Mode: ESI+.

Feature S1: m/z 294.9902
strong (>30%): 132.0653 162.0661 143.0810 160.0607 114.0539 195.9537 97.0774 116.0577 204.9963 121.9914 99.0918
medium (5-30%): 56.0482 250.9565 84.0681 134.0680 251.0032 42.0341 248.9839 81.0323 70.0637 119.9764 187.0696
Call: Neutral losses: CH2O2 to 248.9839. By mass alone: 56.0482 C3H6N+, 42.0341 C2H4N+. No confident formula. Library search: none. RT 825 s.

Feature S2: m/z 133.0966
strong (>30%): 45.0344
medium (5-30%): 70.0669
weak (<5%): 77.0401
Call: Ion formula probably C5H13N2O2+. Estimated probability 0.77. RT 760 s.
Peak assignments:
- 45.0344 C2H5O+ (loss of C3H8N2O)

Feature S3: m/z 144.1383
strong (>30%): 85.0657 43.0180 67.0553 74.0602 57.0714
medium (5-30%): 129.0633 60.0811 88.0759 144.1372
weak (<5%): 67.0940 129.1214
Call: C8H18NO+; most likely C8H18NO as [M]+. No structure assigned. Estimated probability 0.72. RT 786 s.
Structure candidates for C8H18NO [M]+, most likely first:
- trimethyl(oxolan-2-ylmethyl)azanium, C[N+](C)(C)CC1CCCO1 (0.07)
- trimethyl(5-oxopentyl)azanium, C[N+](C)(C)CCCCC=O (0.03)
- not listed (0.90)
Peak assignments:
- 43.0180 C2H3O+
- 60.0811 C3H10N+ (loss of C5H8O)
- 67.0553 C5H7+ (loss of C3H11NO)
- 74.0602 C3H8NO+ (loss of C5H10)
- 85.0657 C5H9O+ (loss of C3H9N)
- 88.0759 C4H10NO+ (loss of C4H8)
- 144.1372 C8H18NO+ precursor

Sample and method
Sample origin: Homo sapiens
Mass spectrometer: 6545 Q-TOF LC/MS
Sample metadata: dose: 2 uL injection
Project: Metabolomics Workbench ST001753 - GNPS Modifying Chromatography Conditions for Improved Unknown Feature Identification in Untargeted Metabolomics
Tags: GNPS
Accession: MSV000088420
